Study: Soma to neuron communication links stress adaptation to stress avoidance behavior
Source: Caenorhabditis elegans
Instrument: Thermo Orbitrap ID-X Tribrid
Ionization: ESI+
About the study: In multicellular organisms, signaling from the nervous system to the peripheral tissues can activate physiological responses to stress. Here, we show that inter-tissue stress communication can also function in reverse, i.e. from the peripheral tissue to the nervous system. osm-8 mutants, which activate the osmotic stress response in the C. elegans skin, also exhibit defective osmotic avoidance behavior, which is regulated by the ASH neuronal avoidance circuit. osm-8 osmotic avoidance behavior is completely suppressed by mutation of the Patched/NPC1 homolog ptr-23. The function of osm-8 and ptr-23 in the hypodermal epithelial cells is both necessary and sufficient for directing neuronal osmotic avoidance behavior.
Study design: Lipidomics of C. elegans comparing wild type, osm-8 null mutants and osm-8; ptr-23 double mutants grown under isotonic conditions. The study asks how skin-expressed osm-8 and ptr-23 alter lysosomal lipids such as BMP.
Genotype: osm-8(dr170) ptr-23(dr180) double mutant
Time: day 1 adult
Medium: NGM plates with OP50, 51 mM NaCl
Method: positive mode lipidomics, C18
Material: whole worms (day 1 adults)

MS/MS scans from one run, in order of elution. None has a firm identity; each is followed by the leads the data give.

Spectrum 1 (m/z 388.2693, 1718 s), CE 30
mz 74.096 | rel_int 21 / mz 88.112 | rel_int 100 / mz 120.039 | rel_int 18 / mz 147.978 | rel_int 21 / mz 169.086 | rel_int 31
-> Ion formula probably C20H38NO6+. The spectrum may be mixed.
Annotated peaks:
169.086 C9H13O3+
88.112 C5H14N+
74.096 C4H12N+

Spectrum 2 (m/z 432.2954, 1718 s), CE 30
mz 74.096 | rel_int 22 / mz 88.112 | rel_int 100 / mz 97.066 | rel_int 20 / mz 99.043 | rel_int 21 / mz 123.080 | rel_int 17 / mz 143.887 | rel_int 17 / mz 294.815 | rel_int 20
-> Ion formula probably C22H42NO7+. A better scan would help confirm this. The spectrum may be mixed.
Annotated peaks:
123.080 C8H11O+
99.043 C5H7O2+
88.112 C5H14N+
74.096 C4H12N+

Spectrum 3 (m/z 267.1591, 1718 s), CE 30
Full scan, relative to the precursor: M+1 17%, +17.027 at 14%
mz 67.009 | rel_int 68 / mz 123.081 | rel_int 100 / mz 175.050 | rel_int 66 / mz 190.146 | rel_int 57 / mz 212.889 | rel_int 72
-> Ion formula C15H23O4+; adduct and structure open. Some main peaks are unassigned, so the spectrum may be mixed.

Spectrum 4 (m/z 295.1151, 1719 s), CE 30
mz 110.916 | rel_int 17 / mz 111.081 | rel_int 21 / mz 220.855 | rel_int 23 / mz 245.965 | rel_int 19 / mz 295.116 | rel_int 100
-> Ion formula C13H20NaO6+; adduct and structure open. Another ion of the same compound would help confirm this. The spectrum may be mixed.

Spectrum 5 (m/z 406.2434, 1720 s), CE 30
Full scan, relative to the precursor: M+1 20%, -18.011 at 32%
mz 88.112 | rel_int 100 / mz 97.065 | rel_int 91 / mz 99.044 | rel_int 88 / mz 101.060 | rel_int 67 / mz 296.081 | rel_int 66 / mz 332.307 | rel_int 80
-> Ion formula probably C19H36NO8+.
Annotated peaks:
101.060 C5H9O2+
99.044 C5H7O2+
97.065 C6H9O+
88.112 C5H14N+

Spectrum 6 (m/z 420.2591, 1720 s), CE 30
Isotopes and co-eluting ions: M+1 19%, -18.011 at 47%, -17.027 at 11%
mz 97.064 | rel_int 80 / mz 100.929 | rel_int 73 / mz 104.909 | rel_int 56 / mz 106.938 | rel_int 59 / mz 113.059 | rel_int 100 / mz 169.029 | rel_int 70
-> Ion formula probably C20H38NO8+. A better scan would help confirm this.

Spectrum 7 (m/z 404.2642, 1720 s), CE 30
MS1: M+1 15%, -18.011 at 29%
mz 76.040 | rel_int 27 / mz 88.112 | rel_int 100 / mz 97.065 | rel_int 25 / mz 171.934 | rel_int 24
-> Ion formula probably C20H38NO7+.
Annotated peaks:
97.065 C6H9O+
88.112 C5H14N+
76.040 C2H6NO2+

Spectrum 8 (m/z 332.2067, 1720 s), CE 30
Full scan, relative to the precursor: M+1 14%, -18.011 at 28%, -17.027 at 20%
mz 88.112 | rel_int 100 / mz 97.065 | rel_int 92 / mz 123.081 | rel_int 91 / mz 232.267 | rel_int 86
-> Ion formula probably C16H30NO6+.
Annotated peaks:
123.081 C8H11O+
97.065 C6H9O+
88.112 C5H14N+

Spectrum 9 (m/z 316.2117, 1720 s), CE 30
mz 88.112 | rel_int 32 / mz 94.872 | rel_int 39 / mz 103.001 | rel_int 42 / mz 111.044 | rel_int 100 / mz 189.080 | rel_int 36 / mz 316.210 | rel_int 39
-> Ion formula probably C16H30NO5+. A better scan would help confirm this. The spectrum may be mixed.
Annotated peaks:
316.210 C16H30NO5+ precursor
111.044 C6H7O2+
88.112 C5H14N+

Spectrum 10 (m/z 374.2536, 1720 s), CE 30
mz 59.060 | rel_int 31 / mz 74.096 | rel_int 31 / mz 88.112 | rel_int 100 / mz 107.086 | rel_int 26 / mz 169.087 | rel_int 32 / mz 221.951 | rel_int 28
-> Ion formula probably C19H36NO6+. A better scan would help confirm this. The spectrum may be mixed.
Annotated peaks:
169.087 C9H13O3+
107.086 C8H11+
88.112 C5H14N+
74.096 C4H12N+

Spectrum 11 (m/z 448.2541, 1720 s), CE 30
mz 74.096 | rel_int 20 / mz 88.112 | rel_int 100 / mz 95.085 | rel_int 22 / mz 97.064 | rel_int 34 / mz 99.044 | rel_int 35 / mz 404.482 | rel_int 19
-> Low-mass fragments fit 99.044 C5H7O2+, 97.064 C6H9O+, 95.085 C7H11+, 88.112 C5H14N+, 74.096 C4H12N+. Formula: undetermined. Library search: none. The spectrum may be mixed.

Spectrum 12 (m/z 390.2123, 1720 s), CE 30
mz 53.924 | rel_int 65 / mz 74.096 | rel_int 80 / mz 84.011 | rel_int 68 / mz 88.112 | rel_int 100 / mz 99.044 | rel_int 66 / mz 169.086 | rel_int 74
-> Ion formula probably C18H32NO8+. A better scan would help confirm this. The spectrum may be mixed.
Annotated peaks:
169.086 C9H13O3+
99.044 C5H7O2+
88.112 C5H14N+
74.096 C4H12N+

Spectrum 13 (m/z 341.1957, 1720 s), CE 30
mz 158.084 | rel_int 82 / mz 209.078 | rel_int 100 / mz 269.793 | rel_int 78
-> Ion formula probably C18H29O6+. A better scan would help confirm this. Some main peaks are unassigned, so the spectrum may be mixed. The spectrum may be mixed.

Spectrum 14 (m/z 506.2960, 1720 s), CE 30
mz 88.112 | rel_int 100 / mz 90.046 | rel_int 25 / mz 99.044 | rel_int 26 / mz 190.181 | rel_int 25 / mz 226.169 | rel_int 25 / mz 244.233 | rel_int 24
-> Low-mass fragments fit 99.044 C5H7O2+, 88.112 C5H14N+. Tentative formulas, best first: C24H44NO10+ 0.33. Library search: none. The spectrum may be mixed.

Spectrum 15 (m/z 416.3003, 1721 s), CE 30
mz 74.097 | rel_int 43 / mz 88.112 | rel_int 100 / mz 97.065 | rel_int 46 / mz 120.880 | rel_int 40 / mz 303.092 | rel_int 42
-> Ion formula probably C22H42NO6+. A better scan would help confirm this. The spectrum may be mixed.
Annotated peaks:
97.065 C6H9O+
88.112 C5H14N+
74.097 C4H12N+

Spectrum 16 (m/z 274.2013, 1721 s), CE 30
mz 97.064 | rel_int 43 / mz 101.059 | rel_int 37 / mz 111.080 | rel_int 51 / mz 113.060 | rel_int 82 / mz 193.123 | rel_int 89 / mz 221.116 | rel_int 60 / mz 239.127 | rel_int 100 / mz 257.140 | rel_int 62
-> Ion formula probably C14H28NO4+. The spectrum may be mixed.
Annotated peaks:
193.123 C12H17O2+ (loss of C2H11NO2)
113.060 C6H9O2+
111.080 C7H11O+
101.059 C5H9O2+
97.064 C6H9O+

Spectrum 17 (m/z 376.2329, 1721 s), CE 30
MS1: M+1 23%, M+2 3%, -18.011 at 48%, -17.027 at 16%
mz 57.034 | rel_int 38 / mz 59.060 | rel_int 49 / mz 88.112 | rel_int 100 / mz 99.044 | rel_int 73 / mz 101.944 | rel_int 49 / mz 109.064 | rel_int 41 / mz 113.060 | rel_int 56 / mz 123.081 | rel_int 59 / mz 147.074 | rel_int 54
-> Ion formula probably C18H34NO7+. A better scan would help confirm this.
Annotated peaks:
123.081 C8H11O+
113.060 C6H9O2+
109.064 C7H9O+
99.044 C5H7O2+
88.112 C5H14N+
57.034 C3H5O+

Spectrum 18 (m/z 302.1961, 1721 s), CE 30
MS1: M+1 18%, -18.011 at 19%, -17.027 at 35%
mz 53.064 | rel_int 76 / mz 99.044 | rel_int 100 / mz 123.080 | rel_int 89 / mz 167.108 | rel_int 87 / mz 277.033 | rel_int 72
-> Ion formula probably C15H28NO5+.

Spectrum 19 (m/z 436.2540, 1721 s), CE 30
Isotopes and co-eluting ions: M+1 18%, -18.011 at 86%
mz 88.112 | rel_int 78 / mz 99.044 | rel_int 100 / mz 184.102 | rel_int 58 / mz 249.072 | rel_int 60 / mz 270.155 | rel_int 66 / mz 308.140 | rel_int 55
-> Ion formula probably C20H38NO9+. Another ion of the same compound would help confirm this.
Annotated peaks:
270.155 C10H24NO7+
99.044 C5H7O2+
88.112 C5H14N+
